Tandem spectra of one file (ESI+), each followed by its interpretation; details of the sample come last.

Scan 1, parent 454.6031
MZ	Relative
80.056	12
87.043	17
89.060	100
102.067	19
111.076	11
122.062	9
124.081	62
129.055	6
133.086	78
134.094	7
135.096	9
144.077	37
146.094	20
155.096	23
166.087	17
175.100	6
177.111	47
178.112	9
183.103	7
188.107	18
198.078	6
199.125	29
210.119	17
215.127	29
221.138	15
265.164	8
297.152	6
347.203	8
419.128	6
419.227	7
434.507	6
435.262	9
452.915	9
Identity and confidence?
By mass alone: 166.087 C9H12NO2+, 129.055 C6H9O3+, 89.060 C4H9O2+. Often a marker: 89.060 (polyethylene glycol unit); isomers are possible. Retention time: 3.7 min.

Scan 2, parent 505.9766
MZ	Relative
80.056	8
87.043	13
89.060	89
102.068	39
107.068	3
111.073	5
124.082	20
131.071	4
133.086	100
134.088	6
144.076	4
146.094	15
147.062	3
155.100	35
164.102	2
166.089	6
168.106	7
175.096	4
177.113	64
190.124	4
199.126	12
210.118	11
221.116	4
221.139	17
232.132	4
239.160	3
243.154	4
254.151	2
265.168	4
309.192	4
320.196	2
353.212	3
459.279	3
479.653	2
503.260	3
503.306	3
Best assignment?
By mass alone: 89.060 C4H9O2+, 87.043 C4H7O2+. Often a marker: 89.060 (polyethylene glycol unit); isomers are possible. Retention time: 3.8 min.

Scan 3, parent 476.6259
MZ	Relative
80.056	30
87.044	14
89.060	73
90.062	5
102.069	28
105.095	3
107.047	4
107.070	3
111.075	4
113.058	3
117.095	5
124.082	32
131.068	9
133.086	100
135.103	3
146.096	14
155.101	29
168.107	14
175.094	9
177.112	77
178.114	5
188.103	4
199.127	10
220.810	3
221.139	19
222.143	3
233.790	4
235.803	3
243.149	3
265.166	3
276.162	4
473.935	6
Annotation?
By mass alone: 146.096 C10H12N+, 89.060 C4H9O2+, 87.044 C4H7O2+. Often a marker: 89.060 (polyethylene glycol unit); isomers are possible. Retention time: 3.8 min.

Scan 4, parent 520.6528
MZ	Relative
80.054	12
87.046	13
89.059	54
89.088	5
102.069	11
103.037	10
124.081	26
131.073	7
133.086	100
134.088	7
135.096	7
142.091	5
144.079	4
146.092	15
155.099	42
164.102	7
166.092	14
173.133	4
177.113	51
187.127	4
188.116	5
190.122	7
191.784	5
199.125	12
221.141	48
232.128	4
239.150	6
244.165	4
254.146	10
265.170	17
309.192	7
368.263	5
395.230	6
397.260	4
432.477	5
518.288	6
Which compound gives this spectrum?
By mass alone: 146.092 C5H12N3O2+, 89.059 C4H9O2+. Often a marker: 89.059 (polyethylene glycol unit); isomers are possible. Retention time: 3.9 min.

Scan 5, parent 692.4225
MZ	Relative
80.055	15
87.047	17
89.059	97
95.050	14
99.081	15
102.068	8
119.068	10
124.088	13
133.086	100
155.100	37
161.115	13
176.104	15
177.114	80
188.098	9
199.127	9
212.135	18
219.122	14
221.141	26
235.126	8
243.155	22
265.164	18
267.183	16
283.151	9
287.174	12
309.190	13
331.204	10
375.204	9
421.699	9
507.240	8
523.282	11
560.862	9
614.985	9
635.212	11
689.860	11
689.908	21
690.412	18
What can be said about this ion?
Tentative composition C34H62NO13+. This scan alone may not settle the call. Retention time: 3.7 min.

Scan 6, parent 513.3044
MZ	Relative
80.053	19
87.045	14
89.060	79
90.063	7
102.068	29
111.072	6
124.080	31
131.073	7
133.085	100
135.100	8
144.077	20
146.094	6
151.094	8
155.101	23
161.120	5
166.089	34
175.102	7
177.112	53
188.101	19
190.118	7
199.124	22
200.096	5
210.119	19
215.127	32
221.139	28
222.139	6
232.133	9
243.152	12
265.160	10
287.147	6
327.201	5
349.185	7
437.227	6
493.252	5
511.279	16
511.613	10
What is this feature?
By mass alone: 89.060 C4H9O2+, 87.045 C4H7O2+. Often a marker: 89.060 (polyethylene glycol unit); isomers are possible. Retention time: 3.8 min.

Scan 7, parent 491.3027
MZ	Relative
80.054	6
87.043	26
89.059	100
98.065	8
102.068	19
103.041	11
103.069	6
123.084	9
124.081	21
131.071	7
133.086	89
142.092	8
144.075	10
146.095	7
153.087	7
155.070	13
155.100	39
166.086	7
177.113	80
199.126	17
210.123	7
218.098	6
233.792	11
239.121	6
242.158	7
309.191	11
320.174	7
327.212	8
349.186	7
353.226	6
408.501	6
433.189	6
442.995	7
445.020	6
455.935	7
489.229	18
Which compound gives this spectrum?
Tentative composition C28H43O7+. Another ion of the same compound would help confirm this. Retention time: 3.8 min.

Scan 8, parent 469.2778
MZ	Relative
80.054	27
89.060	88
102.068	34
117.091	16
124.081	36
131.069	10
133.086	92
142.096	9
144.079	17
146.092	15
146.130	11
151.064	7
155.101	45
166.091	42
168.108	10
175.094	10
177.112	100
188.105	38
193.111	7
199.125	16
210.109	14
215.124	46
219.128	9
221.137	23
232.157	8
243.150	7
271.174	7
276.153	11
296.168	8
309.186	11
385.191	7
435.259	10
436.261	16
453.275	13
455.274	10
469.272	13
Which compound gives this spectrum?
Tentative composition C25H41O8+. This scan alone may not settle the call. Retention time: 3.7 min.

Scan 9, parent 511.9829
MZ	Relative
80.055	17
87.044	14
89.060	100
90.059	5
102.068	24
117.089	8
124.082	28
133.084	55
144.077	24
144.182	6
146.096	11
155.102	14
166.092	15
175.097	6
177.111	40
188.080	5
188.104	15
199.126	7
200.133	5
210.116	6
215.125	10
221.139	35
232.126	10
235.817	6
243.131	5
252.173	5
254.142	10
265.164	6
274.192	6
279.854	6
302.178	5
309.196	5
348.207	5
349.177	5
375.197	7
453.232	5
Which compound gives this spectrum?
By mass alone: 144.077 C5H10N3O2+, 89.060 C4H9O2+, 87.044 C4H7O2+. Often a marker: 89.060 (polyethylene glycol unit); isomers are possible. Retention time: 3.8 min.

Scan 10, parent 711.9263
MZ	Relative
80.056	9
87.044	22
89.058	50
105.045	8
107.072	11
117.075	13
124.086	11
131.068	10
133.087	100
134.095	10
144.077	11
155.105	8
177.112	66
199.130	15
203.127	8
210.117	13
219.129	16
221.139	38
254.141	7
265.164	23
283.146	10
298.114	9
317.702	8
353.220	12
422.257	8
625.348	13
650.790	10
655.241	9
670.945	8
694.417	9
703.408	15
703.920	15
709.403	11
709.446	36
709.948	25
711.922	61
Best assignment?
By mass alone: 105.045 C6H5N2+, 87.044 C4H7O2+. Retention time: 3.8 min.

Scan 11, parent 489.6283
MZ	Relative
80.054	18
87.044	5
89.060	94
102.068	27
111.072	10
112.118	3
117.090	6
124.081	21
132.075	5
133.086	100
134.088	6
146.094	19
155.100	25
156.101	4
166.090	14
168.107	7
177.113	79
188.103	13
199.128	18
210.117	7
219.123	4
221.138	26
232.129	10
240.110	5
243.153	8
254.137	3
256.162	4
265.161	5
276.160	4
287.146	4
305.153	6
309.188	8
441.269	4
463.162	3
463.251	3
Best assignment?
By mass alone: 89.060 C4H9O2+, 87.044 C4H7O2+. Often a marker: 89.060 (polyethylene glycol unit); isomers are possible. Retention time: 3.8 min.

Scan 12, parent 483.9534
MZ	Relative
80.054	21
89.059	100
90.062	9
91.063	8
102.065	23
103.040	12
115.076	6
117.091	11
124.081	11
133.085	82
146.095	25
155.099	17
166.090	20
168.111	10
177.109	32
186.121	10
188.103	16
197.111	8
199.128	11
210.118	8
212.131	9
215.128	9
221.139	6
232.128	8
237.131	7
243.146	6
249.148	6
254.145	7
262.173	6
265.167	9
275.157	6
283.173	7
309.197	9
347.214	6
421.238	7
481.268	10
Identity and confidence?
By mass alone: 115.076 C6H11O2+, 103.040 C4H7O3+, 89.059 C4H9O2+. Often a marker: 89.059 (polyethylene glycol unit); isomers are possible. Retention time: 3.8 min.

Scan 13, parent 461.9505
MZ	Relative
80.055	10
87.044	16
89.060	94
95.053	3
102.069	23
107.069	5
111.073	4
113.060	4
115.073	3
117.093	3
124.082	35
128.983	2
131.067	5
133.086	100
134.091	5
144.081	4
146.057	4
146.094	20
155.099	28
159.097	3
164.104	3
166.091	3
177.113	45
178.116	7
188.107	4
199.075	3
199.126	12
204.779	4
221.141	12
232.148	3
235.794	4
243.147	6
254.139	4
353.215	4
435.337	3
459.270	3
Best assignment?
By mass alone: 89.060 C4H9O2+, 87.044 C4H7O2+. Often a marker: 89.060 (polyethylene glycol unit); isomers are possible. Retention time: 3.7 min.

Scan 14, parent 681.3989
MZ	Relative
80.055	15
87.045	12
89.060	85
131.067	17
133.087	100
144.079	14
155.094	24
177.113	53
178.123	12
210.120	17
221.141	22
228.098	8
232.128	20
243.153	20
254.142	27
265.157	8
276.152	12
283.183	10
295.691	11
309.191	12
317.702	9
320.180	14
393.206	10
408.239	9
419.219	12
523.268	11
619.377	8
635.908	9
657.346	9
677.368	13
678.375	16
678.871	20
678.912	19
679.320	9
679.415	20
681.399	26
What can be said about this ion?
By mass alone: 89.060 C4H9O2+, 87.045 C4H7O2+. Often a marker: 89.060 (polyethylene glycol unit); isomers are possible. Retention time: 3.7 min.

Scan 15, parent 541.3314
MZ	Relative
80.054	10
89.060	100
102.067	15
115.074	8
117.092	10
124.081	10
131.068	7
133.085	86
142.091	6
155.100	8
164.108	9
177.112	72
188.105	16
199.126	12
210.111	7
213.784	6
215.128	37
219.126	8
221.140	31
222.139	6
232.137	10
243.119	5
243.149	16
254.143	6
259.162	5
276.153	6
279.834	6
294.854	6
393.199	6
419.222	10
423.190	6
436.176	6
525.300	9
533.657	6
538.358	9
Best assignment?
By mass alone: 164.108 C10H14NO+, 117.092 C6H13O2+, 89.060 C4H9O2+. Often a marker: 89.060 (polyethylene glycol unit); isomers are possible. Retention time: 3.9 min.

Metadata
Source: Homo sapiens
Acquired on: maXis impact HD
Method: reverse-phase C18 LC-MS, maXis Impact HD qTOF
Material: stool (fecal swab)
Extract: 90% ethanol-water
Title: American Gut Phase 1 - Metabolomics
Keywords: human, stool, fecal, metabolome
